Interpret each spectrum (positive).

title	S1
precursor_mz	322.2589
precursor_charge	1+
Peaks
Mz 304.155 Int 3
Mz 304.119 Int 6
Mz 299.061 Int 2
Mz 276.124 Int 5
Mz 262.108 Int 2
Mz 258.115 Int 2
Mz 248.130 Int 2
Mz 244.099 Int 2
Mz 230.122 Int 2
Mz 204.103 Int 3
Mz 187.112 Int 2
Mz 115.076 Int 2
Mz 74.097 Int 100
Mz 57.071 Int 8 = C4H9+
END
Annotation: Best ion formula, uncertain: C16H36NO5+. Confidence 0.77. Retention 3.7 min.

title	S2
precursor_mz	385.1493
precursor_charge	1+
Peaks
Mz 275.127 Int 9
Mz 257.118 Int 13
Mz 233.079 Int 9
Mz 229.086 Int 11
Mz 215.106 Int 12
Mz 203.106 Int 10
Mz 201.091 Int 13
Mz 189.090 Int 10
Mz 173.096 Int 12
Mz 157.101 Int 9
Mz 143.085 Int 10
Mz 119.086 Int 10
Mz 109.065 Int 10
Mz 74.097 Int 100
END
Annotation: The ion is C18H25O9+. A better scan would help confirm this. Much of the strong signal is not assigned to this ion. Retention 3.5 min.

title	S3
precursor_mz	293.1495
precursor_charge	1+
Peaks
Mz 293.149 Int 100 = C15H21N2O4+ (precursor)
Mz 275.136 Int 16
Mz 206.118 Int 24 = C12H16NO2+ loss of C3H5NO2
Mz 205.086 Int 11 = C12H13O3+ loss of C3H8N2O
Mz 201.090 Int 19
Mz 187.111 Int 17 = C13H15O+ loss of C2H6N2O3
Mz 187.075 Int 15
Mz 173.096 Int 18
Mz 161.096 Int 11 = C11H13O+ loss of C4H8N2O3
Mz 159.116 Int 11
Mz 159.080 Int 15 = C11H11O+ loss of C4H10N2O3
Mz 147.080 Int 12 = C10H11O+ loss of C5H10N2O3
Mz 145.101 Int 12 = C11H13+ loss of C4H8N2O4
Mz 124.076 Int 13 = C7H10NO+ loss of C8H11NO3
END
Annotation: Best ion formula, uncertain: C15H21N2O4+. Confidence 0.79. Retention 3.2 min.

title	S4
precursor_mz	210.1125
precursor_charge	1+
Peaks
Mz 210.112 Int 100 = C11H16NO3+ (precursor)
Mz 192.101 Int 5
Mz 178.086 Int 19 = C10H12NO2+ loss of CH4O
Mz 164.107 Int 4 = C10H14NO+ loss of CH2O2
Mz 150.091 Int 4 = C9H12NO+ loss of C2H4O2
Mz 136.076 Int 8 = C8H10NO+ loss of C3H6O2
Mz 132.081 Int 6 = C9H10N+ loss of C2H6O3
Mz 130.065 Int 4 = C9H8N+ loss of C2H8O3
Mz 122.060 Int 3 = C7H8NO+ loss of C4H8O2
Mz 118.065 Int 16 = C8H8N+ loss of C3H8O3
Mz 117.057 Int 4 = C8H7N+•
Mz 106.066 Int 7 = C7H8N+ loss of C4H8O3
Mz 92.050 Int 2 = C6H6N+ loss of C5H10O3
Mz 71.050 Int 3 = C4H7O+ loss of C7H9NO2
END
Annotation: Ion C11H16NO3+, likely [M+H]+ of C11H15NO3; structure open. Confidence 0.73. Retention 3.1 min.
Ranked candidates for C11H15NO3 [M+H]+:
  methyl 5-(1-oxidopyridin-1-ium-3-yl)pentanoate, COC(=O)CCCCc1ccc[n+]([O-])c1 (0.30)
  other (0.70)

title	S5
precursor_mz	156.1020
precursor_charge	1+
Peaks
Mz 156.102 Int 100 = C8H14NO2+ (precursor)
Mz 128.107 Int 30 = C7H14NO+ loss of CO
Mz 111.081 Int 2 = C7H11O+ loss of CH3NO
Mz 110.097 Int 2 = C7H12N+ loss of CH2O2
Mz 110.068 Int 6
Mz 100.113 Int 1
Mz 86.061 Int 3 = C4H8NO+ loss of C4H6O
Mz 85.102 Int 5 = C6H13+ loss of C2HNO2
Mz 82.074 Int 4
Mz 81.070 Int 2 = C6H9+ loss of C2H5NO2
Mz 69.034 Int 4 = C4H5O+ loss of C4H9NO
Mz 68.058 Int 2
Mz 67.055 Int 2 = C5H7+ loss of C3H7NO2
Mz 58.066 Int 11 = C3H8N+ loss of C5H6O2
END
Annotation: Ion C8H14NO2+, likely [M+H]+ of C8H13NO2; structure open. Confidence 0.87. Retention 3.4 min.

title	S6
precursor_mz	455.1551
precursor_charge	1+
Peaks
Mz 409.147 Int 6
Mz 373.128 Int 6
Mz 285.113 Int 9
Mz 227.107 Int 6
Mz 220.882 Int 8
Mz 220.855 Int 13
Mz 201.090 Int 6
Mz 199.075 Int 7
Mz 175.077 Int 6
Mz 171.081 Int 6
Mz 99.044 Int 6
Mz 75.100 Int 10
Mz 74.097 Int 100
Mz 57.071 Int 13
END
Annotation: Small ions: 99.044 C5H7O2+. No formula scored well. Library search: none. Retention 3.6 min.

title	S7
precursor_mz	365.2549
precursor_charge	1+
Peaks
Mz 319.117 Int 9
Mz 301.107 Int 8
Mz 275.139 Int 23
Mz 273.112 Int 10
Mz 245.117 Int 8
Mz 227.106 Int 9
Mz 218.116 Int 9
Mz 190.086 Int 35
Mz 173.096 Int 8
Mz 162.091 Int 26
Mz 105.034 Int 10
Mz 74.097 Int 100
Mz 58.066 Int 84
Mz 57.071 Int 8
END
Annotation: Small ions: 173.096 C12H13O+, 74.097 C4H12N+. No formula scored well. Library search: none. Retention 3.7 min.

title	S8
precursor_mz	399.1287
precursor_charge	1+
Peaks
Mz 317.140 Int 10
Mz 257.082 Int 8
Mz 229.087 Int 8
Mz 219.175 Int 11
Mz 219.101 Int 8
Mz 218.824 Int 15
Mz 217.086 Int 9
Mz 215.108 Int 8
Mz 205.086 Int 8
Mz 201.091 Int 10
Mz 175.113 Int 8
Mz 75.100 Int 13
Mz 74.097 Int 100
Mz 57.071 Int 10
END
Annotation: The ion is C18H23O10+. A better scan would help confirm this. Much of the strong signal is not assigned to this ion. Retention 3.5 min.

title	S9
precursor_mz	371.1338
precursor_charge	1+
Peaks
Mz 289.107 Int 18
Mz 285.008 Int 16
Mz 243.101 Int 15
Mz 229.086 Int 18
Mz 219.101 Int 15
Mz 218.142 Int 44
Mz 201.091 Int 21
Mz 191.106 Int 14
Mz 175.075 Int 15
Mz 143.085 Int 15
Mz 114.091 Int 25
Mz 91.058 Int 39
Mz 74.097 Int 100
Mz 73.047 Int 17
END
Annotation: Best ion formula, uncertain: C17H23O9+. Retention 3.6 min.

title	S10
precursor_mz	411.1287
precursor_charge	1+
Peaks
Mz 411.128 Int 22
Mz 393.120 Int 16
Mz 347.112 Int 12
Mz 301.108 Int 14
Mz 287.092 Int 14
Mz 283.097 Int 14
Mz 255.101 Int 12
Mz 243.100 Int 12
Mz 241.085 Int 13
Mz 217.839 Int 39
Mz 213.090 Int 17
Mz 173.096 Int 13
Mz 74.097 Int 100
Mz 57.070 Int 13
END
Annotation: Best ion formula, uncertain: C19H23O10+. Retention 3.1 min.

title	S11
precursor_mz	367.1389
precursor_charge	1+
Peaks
Mz 349.134 Int 15
Mz 322.140 Int 100
Mz 303.123 Int 19 = C17H19O5+ loss of CH2O2 + H2O
Mz 285.112 Int 12
Mz 275.128 Int 13 = C16H19O4+ loss of C2H4O4
Mz 257.117 Int 15 = C16H17O3+ loss of C2H6O5
Mz 229.086 Int 12 = C14H13O3+ loss of C4H10O5
Mz 215.107 Int 15 = C14H15O2+ loss of C4H8O6
Mz 201.091 Int 15 = C13H13O2+ loss of C5H10O6
Mz 188.082 Int 33
Mz 187.112 Int 15 = C13H15O+ loss of C5H8O7
Mz 173.096 Int 14 = C12H13O+ loss of C6H10O7
Mz 83.050 Int 12 = C5H7O+
Mz 74.097 Int 44
END
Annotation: Ion C18H23O8+, likely [M+H]+ of C18H22O8; structure open. Confidence 0.94. Retention 3.5 min.

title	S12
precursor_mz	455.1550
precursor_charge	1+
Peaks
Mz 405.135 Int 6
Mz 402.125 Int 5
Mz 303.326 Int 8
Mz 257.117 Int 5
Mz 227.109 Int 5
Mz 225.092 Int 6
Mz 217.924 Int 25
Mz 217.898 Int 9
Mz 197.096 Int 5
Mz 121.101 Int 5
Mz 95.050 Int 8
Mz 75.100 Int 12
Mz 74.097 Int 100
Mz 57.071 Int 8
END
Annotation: Small ions: 95.050 C6H7O+, 74.097 C4H12N+. No formula scored well. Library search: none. Retention 3.2 min.

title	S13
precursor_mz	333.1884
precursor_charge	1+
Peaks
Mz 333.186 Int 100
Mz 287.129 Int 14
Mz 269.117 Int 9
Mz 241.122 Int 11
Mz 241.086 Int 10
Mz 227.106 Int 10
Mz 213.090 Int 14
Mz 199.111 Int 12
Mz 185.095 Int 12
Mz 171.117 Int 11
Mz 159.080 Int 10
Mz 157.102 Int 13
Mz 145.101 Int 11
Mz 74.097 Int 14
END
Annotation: Reads as calcium adduct ion (CaC14H33N2O2S+). Confidence 0.63. Retention 3.2 min.

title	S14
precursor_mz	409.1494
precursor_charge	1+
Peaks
Mz 409.155 Int 23
Mz 391.140 Int 23 = C20H23O8+ loss of H2O
Mz 373.132 Int 19
Mz 345.134 Int 37 = C19H21O6+ loss of CH2O2 + H2O
Mz 327.124 Int 20 = C19H19O5+ loss of CH6O4
Mz 299.128 Int 25 = C18H19O4+ loss of C2H6O5
Mz 285.113 Int 19 = C17H17O4+ loss of C3H8O5
Mz 271.133 Int 22 = C17H19O3+ loss of C3H6O6
Mz 257.117 Int 19 = C16H17O3+ loss of C4H8O6
Mz 227.107 Int 19 = C15H15O2+ loss of C5H10O7
Mz 225.090 Int 18
Mz 218.164 Int 33
Mz 161.096 Int 20 = C11H13O+
Mz 74.097 Int 100
END
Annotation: Ion C20H25O9+, likely [M+H]+ of C20H24O9; structure open. Confidence 0.92. Retention 3.7 min.
Ranked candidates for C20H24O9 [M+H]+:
  Eurycomanone, C=C1C(O)C2(O)OCC34C(CC5C(C)=CC(=O)C(O)C5(C)C23)OC(=O)C(O)C14O (0.20)
  CC1=CC(=O)C(O)C2(C)C1CC1OC(=O)C(O)C3(O)C(C)C4(O)C(=O)OCC13C42 (0.11)
  CC1C(=O)OC2C(O)C34C5CC(C(C)(C)C)C36CC(=O)OC6OC4(C(=O)O5)C12O (0.07)
  CC1C(=O)OC2CC34C5OC(=O)C3(OC3OC(=O)C(O)C34C(C(C)(C)C)C5O)C21 (0.04)
  other (0.58)

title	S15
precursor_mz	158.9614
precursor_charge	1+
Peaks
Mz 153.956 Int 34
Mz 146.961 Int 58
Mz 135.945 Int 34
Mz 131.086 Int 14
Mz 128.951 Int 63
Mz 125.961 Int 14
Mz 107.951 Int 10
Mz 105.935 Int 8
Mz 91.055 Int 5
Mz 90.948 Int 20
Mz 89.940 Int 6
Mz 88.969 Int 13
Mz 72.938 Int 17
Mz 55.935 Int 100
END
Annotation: Reads as inorganic or metal-containing ion. Confidence 0.80. Retention 3.4 min.

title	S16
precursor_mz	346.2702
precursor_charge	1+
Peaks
Mz 282.053 Int 7
Mz 273.181 Int 17 = C13H25N2O4+ loss of C4H11N
Mz 265.106 Int 4
Mz 256.154 Int 42
Mz 228.160 Int 7 = C12H22NO3+ loss of C5H14N2O
Mz 224.128 Int 31
Mz 206.118 Int 13
Mz 146.117 Int 5 = C7H16NO2+
Mz 129.091 Int 10 = C7H13O2+
Mz 128.071 Int 9 = C6H10NO2+
Mz 114.092 Int 33 = C6H12NO+
Mz 96.081 Int 18 = C6H10N+
Mz 74.097 Int 100 = C4H12N+
Mz 57.071 Int 9 = C4H9+
END
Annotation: Best ion formula, uncertain: C17H36N3O4+. A better scan would help confirm this. Confidence 0.82. Retention 3.5 min.

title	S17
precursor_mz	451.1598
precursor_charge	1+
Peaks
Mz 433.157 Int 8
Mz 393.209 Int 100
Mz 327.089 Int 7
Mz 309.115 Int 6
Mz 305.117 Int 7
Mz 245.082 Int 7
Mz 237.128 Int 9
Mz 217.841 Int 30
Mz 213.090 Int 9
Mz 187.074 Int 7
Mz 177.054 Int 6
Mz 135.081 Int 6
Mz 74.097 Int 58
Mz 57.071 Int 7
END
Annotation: Small ions: 74.097 C4H12N+. No formula scored well. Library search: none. Retention 3.2 min.

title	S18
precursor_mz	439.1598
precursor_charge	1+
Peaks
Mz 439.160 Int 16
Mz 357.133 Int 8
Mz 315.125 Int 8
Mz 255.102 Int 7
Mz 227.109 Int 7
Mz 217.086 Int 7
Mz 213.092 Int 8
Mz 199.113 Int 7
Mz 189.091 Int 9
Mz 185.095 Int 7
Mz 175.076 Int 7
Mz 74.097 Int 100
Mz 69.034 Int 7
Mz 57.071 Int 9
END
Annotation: Best ion formula, uncertain: C21H27O10+. Much of the strong signal is not assigned to this ion. Retention 3.6 min.

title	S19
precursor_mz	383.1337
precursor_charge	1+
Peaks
Mz 383.136 Int 18 = C18H23O9+ (precursor)
Mz 365.127 Int 17
Mz 347.114 Int 17 = C18H19O7+ loss of 2 H2O
Mz 319.118 Int 32 = C17H19O6+ loss of CH2O2 + H2O
Mz 301.107 Int 22 = C17H17O5+ loss of CH6O4
Mz 273.113 Int 26 = C16H17O4+ loss of C2H6O5
Mz 259.097 Int 22 = C15H15O4+ loss of C3H8O5
Mz 231.101 Int 22
Mz 219.964 Int 20
Mz 217.085 Int 26
Mz 213.091 Int 20 = C14H13O2+ loss of C4H10O7
Mz 177.091 Int 17 = C11H13O2+
Mz 159.080 Int 20 = C11H11O+
Mz 74.097 Int 100
END
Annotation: Ion C18H23O9+, likely [M+H]+ of C18H22O9; structure open. Confidence 0.94. Retention 3.3 min.

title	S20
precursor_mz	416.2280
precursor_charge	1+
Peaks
Mz 381.116 Int 4
Mz 363.105 Int 3
Mz 335.150 Int 2
Mz 335.110 Int 3
Mz 317.102 Int 3
Mz 307.116 Int 3
Mz 303.339 Int 2
Mz 243.101 Int 3
Mz 218.188 Int 12
Mz 189.091 Int 3
Mz 173.096 Int 2
Mz 83.050 Int 3
Mz 74.097 Int 100 = C4H12N+
Mz 57.071 Int 10 = C4H9+
END
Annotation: Best ion formula, uncertain: C20H34NO8+. Another ion of the same compound would help confirm this. Confidence 0.74. Retention 3.5 min.

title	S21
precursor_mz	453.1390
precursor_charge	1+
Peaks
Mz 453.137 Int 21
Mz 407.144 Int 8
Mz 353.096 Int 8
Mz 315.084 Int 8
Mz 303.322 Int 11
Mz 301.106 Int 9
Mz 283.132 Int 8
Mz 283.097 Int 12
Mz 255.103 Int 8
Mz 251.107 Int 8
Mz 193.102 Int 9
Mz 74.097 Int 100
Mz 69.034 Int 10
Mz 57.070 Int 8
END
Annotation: Small ions: 74.097 C4H12N+, 69.034 C4H5O+, 57.070 C4H9+. No formula scored well. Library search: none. Retention 3.3 min.

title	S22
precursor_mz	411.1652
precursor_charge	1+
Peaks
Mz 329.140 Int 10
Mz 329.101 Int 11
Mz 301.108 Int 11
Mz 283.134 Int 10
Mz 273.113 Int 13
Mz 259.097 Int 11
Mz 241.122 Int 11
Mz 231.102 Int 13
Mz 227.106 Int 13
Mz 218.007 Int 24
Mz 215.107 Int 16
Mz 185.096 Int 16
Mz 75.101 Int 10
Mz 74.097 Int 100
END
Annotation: Best ion formula, uncertain: C20H27O9+. Retention 3.6 min.

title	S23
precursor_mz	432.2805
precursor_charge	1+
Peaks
Mz 415.256 Int 2
Mz 221.138 Int 1
Mz 177.112 Int 9 = C8H17O4+ (piece *CCOCCOCCOCCO)
Mz 133.086 Int 46 = C6H13O3+ (piece *CCOCCOCCO)
Mz 131.071 Int 1
Mz 107.071 Int 2
Mz 89.060 Int 100 = C4H9O2+ (piece *CCOCCO)
Mz 87.045 Int 5 = C4H7O2+
Mz 74.097 Int 19
Mz 73.065 Int 1
Mz 57.071 Int 2
END
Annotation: Likely Nonaethylene glycol, OCCOCCOCCOCCOCCOCCOCCOCCOCCO (C18H38O10, [M+NH4]+). Likely class: Organooxygen compounds. Confidence 0.86. Retention 3.1 min.
Ranked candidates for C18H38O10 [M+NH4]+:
  Nonaethylene glycol, OCCOCCOCCOCCOCCOCCOCCOCCOCCO (0.86)
  other (0.14)

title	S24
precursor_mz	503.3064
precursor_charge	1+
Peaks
Mz 459.911 Int 3
Mz 294.912 Int 3
Mz 259.243 Int 3
Mz 175.042 Int 3
Mz 133.086 Int 35 = C6H13O3+ (piece *CCOCCOCCO)
Mz 125.938 Int 3
Mz 89.060 Int 100 = C4H9O2+ (piece *CCOCCO)
Mz 87.045 Int 10 = C4H7O2+
Mz 75.100 Int 5
Mz 74.097 Int 33
Mz 57.071 Int 3
END
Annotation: Likely undecaethylene glycol, OCCOCCOCCOCCOCCOCCOCCOCCOCCOCCOCCO (C22H46O12, [M+H]+). Likely class: Organooxygen compounds. Confidence 0.83. Retention 3.6 min.
Ranked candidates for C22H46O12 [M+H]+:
  undecaethylene glycol, OCCOCCOCCOCCOCCOCCOCCOCCOCCOCCOCCO (0.83)
  other (0.17)

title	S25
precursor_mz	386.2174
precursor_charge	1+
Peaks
Mz 351.146 Int 3
Mz 351.104 Int 3
Mz 333.134 Int 3
Mz 333.094 Int 3
Mz 323.111 Int 3
Mz 305.138 Int 2
Mz 305.102 Int 5
Mz 287.092 Int 2
Mz 259.096 Int 3
Mz 213.092 Int 2
Mz 159.080 Int 2
Mz 149.097 Int 2
Mz 74.097 Int 100
Mz 57.071 Int 12 = C4H9+
END
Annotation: Best ion formula, uncertain: C19H32NO7+. A better scan would help confirm this. Confidence 0.72. Retention 3.4 min.

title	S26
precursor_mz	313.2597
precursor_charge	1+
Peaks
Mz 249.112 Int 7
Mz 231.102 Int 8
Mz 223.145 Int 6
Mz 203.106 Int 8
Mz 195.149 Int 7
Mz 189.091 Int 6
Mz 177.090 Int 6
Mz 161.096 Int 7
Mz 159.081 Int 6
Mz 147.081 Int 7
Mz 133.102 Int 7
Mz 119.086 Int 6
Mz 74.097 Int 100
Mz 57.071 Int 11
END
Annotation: Small ions: 119.086 C9H11+, 74.097 C4H12N+. Formula candidates: C16H33N4O2+, score 0.16. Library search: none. Retention 3.1 min.

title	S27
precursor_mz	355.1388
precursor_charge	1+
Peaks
Mz 285.010 Int 20
Mz 273.112 Int 21 = C16H17O4+ loss of CH6O4
Mz 245.117 Int 24
Mz 231.102 Int 20 = C14H15O3+ loss of C3H8O5
Mz 217.086 Int 20 = C13H13O3+ loss of C4H10O5
Mz 203.106 Int 26 = C13H15O2+ loss of C4H8O6
Mz 189.091 Int 21 = C12H13O2+ loss of C5H10O6
Mz 175.075 Int 23 = C11H11O2+ loss of C6H12O6
Mz 173.096 Int 19 = C12H13O+ loss of C5H10O7
Mz 159.081 Int 19 = C11H11O+ loss of C6H12O7
Mz 147.081 Int 20 = C10H11O+
Mz 91.058 Int 34
Mz 74.097 Int 100
Mz 73.047 Int 19
END
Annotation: Ion C17H23O8+, likely [M+H]+ of C17H22O8; structure open. Confidence 0.92. Retention 3.2 min.

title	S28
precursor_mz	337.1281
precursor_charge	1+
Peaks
Mz 319.123 Int 100
Mz 291.127 Int 68
Mz 273.113 Int 75 = C16H17O4+ loss of CH2O2 + H2O
Mz 231.102 Int 71 = C14H15O3+ loss of C3H6O4
Mz 227.106 Int 61
Mz 203.106 Int 56 = C13H15O2+ loss of C4H6O5
Mz 203.070 Int 56
Mz 189.091 Int 61 = C12H13O2+ loss of C5H8O5
Mz 185.096 Int 71 = C13H13O+ loss of C4H8O6
Mz 173.096 Int 60 = C12H13O+ loss of C5H8O6
Mz 159.082 Int 62 = C11H11O+ loss of C6H10O6
Mz 145.101 Int 53 = C11H13+ loss of C6H8O7
Mz 134.097 Int 95
Mz 74.097 Int 74
END
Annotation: The ion is C17H21O7+. Confidence 0.91. Retention 3.1 min.

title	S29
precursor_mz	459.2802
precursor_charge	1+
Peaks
Mz 338.084 Int 1
Mz 253.088 Int 1
Mz 221.924 Int 3
Mz 177.112 Int 4
Mz 133.086 Int 35 = C6H13O3+ (piece *CCOCCOCCO)
Mz 131.070 Int 2
Mz 107.070 Int 2
Mz 95.049 Int 2
Mz 89.060 Int 100 = C4H9O2+ (piece *CCOCCO)
Mz 87.045 Int 5 = C4H7O2+
Mz 83.050 Int 2
Mz 75.100 Int 3
Mz 74.097 Int 26
Mz 57.071 Int 3
END
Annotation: Likely decaethylene glycol, OCCOCCOCCOCCOCCOCCOCCOCCOCCOCCO (C20H42O11, [M+H]+). Likely class: Organooxygen compounds. Confidence 0.89. Retention 3.3 min.
Ranked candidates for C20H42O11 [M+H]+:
  decaethylene glycol, OCCOCCOCCOCCOCCOCCOCCOCCOCCOCCO (0.89)
  other (0.11)

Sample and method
Source given for the study: environmental samples
Acquired on: Q Exactive
Study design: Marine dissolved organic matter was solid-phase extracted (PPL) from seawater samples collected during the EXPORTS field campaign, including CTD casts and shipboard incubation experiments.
Sample: method: LC-MS/MS positive mode, Q Exactive; setting: CTD cast seawater; material: seawater dissolved organic matter (PPL extract)
Study: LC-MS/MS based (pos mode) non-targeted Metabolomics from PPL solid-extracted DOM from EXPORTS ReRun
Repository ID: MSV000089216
